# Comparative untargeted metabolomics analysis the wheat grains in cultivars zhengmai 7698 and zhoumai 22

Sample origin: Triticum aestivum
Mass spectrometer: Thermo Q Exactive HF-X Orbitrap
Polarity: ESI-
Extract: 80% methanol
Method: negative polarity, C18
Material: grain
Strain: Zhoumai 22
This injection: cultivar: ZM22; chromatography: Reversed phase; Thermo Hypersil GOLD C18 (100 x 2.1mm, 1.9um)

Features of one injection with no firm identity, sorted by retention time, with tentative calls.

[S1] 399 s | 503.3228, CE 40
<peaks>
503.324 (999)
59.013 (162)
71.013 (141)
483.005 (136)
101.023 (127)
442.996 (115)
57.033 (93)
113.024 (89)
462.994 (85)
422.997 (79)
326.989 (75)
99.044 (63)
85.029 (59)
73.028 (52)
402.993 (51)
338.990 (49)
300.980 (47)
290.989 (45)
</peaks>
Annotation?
Unassigned. The spectrum may be mixed.

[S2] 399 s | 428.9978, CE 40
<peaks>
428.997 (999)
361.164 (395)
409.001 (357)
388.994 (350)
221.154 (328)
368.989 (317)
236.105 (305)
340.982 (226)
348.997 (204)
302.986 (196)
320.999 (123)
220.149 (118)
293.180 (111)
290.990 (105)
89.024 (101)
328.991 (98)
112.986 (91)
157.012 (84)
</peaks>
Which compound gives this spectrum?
No confident match or formula. The spectrum may be mixed.

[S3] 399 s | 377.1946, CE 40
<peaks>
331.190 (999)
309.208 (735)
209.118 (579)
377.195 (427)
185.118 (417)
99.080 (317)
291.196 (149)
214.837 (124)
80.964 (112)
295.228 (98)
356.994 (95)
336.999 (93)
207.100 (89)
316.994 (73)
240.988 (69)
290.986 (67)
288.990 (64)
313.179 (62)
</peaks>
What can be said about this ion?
Ion formula C19H30NaO6-; adduct and structure open. This ion alone may not settle the call.

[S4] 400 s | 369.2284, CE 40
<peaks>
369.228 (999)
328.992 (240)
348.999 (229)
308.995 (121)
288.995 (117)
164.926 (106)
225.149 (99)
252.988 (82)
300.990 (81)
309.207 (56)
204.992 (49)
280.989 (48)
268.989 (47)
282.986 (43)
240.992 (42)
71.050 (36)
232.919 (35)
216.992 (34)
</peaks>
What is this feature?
Best ion formula, uncertain: C20H33O6-. This ion alone may not settle the call. The spectrum may be mixed.

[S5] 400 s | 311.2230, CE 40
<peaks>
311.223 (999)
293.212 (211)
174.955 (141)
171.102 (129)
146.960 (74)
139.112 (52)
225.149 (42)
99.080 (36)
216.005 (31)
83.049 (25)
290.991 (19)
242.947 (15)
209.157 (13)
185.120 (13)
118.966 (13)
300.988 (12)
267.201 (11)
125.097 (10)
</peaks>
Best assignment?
No annotation.

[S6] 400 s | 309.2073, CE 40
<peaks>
309.207 (999) [C18H29O4- (precursor)]
209.118 (823)
185.118 (607) [C10H17O3-]
99.080 (428) [C6H11O-]
291.197 (352)
195.102 (137) [C11H15O3-]
171.102 (105) [C9H15O3-]
57.033 (91) [C3H5O-]
113.096 (68) [C7H13O-]
288.996 (66)
209.158 (56)
240.990 (56)
207.139 (55)
121.101 (53) [C9H13-]
125.096 (52) [C8H13O-]
83.049 (51) [C5H7O-]
268.989 (50)
152.084 (48)
</peaks>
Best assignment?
Ion formula C18H29O4-; adduct and structure open.

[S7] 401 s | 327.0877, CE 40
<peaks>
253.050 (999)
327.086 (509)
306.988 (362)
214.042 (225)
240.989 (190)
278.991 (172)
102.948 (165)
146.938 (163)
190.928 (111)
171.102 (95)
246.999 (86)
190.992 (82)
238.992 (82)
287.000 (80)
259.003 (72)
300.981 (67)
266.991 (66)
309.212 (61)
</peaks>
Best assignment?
Best ion formula, uncertain: C18H15O6-. The spectrum may be mixed.

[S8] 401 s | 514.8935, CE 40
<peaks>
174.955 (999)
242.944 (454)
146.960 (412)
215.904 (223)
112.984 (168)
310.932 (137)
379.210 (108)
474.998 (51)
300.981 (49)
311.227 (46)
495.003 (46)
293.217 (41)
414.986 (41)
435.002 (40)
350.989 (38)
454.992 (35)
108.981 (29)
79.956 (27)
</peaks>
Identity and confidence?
Reads as inorganic or metal-containing ion. The spectrum may be mixed.

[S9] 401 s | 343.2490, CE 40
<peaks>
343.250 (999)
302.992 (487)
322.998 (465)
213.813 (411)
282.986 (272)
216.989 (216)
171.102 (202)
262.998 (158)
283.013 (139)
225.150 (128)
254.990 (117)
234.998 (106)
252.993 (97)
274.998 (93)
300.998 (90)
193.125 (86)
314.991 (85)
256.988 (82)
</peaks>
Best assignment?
Not annotated. The spectrum may be mixed.

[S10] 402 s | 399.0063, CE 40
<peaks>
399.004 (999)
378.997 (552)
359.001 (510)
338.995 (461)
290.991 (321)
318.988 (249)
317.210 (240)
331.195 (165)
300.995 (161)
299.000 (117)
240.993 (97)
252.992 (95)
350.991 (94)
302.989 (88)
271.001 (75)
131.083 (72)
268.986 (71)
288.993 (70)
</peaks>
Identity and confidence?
Mass differences fit HF to 378.997. The spectrum may be mixed.

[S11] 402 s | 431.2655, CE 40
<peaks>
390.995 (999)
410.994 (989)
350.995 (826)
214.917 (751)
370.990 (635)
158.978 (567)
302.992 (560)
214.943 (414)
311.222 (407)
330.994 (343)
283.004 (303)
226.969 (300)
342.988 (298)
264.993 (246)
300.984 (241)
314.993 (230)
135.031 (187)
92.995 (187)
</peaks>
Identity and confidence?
Best ion formula, uncertain: C22H39O8-. Some main peaks are unassigned, so the spectrum may be mixed. The spectrum may be mixed.

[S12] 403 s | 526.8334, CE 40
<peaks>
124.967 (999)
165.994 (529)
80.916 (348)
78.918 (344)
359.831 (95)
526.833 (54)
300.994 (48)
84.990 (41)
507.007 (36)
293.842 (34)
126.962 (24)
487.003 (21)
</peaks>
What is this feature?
Reads as inorganic or metal-containing ion.

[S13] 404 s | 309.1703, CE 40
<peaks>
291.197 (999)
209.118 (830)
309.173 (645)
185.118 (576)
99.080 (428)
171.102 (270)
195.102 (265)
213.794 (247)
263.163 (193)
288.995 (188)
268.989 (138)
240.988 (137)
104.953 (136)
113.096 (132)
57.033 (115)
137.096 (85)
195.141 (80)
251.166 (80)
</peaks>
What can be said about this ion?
Ion formula C17H25O5-; adduct and structure open. This ion alone may not settle the call. The spectrum may be mixed.

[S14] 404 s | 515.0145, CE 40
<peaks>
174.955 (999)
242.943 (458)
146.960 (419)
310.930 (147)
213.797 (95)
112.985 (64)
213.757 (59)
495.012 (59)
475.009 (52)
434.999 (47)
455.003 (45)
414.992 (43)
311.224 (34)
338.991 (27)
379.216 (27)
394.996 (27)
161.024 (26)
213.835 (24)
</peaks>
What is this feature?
Reads as inorganic or metal-containing ion. The spectrum may be mixed.

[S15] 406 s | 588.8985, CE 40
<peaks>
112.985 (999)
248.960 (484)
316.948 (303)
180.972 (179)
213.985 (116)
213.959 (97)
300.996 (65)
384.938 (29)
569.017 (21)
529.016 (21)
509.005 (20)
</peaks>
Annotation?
Reads as inorganic or metal-containing ion.

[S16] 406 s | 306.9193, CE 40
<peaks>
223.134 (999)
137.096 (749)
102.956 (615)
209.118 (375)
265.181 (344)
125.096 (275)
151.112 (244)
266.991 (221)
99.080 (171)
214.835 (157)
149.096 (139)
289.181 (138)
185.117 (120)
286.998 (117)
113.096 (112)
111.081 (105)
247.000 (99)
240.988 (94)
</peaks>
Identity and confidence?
Reads as inorganic or metal-containing ion. This scan alone may not settle the call. The spectrum may be mixed.

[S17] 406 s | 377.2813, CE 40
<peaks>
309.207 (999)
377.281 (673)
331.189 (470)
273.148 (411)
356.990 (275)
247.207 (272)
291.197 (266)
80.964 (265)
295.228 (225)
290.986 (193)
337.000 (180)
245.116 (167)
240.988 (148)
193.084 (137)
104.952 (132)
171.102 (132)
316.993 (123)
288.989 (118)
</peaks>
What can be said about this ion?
Not annotated. The spectrum may be mixed.

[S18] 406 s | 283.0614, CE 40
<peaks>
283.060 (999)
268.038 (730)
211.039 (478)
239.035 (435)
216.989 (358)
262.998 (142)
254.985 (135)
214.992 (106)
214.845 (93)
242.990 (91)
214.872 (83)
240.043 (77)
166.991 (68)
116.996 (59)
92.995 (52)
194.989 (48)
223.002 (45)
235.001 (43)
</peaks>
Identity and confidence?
Ion C16H11O5-, likely [M-H]- of C16H12O5; structure open. The spectrum may be mixed.

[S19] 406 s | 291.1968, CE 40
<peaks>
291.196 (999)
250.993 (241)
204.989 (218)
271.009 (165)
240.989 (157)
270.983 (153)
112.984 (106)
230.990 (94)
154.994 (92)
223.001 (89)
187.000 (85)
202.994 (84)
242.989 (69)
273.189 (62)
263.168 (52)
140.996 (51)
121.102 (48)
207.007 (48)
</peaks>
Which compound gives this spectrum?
Best ion formula, uncertain: C18H27O3-. This ion alone may not settle the call. The spectrum may be mixed.

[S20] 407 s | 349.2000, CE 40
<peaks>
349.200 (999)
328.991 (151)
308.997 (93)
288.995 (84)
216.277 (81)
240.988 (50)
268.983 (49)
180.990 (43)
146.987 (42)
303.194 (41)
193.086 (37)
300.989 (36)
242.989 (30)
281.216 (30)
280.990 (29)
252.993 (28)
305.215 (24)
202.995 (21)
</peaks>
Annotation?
Best ion formula, uncertain: C20H29O5-. The spectrum may be mixed.

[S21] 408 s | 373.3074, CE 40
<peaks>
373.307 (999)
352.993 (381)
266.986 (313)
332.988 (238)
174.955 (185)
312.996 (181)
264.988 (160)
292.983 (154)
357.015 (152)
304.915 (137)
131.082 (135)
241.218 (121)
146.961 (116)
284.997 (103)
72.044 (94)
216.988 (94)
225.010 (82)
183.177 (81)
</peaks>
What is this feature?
Unknown. The spectrum may be mixed.

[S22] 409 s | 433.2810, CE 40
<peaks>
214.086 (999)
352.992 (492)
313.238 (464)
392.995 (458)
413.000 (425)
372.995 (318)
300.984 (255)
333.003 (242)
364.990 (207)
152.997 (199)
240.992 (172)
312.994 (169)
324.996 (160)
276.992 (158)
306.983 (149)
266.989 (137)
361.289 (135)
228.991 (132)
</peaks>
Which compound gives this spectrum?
Ion formula C22H41O8-; adduct and structure open. This ion alone may not settle the call. Some main peaks are unassigned, so the spectrum may be mixed. The spectrum may be mixed.

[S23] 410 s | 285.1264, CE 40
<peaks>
78.958 (999) [O3P-]
285.126 (313) [C14H22O4P- (precursor)]
264.988 (40)
244.982 (29)
216.989 (24)
</peaks>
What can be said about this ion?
Ion C14H22O4P-, likely [M-H]- of C14H23O4P; structure open. Likely class: Organic phosphoric acids and derivatives.
Structure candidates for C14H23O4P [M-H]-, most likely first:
(4-octylphenyl) dihydrogen phosphate, CCCCCCCCc1ccc(OP(=O)(O)O)cc1 (0.09)
(2,4-ditert-butylphenyl) dihydrogen phosphate, CC(C)(C)c1ccc(OP(=O)(O)O)c(C(C)(C)C)c1 (0.07)
other (0.84)

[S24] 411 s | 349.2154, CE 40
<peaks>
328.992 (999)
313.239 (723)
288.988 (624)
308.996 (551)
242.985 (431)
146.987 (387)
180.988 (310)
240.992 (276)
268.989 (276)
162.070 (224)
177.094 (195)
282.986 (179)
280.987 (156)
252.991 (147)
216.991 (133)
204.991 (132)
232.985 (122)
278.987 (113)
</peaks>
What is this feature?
Ion formula C18H34ClO4-; adduct and structure open. This ion alone may not settle the call. The spectrum may be mixed.

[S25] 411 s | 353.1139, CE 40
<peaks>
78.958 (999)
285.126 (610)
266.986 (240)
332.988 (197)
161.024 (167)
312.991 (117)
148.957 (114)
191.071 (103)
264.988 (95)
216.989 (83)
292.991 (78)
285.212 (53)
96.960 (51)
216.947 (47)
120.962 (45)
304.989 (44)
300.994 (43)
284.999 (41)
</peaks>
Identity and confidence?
Best ion formula, uncertain: C15H23NaO6P-. This ion alone may not settle the call. The spectrum may be mixed.
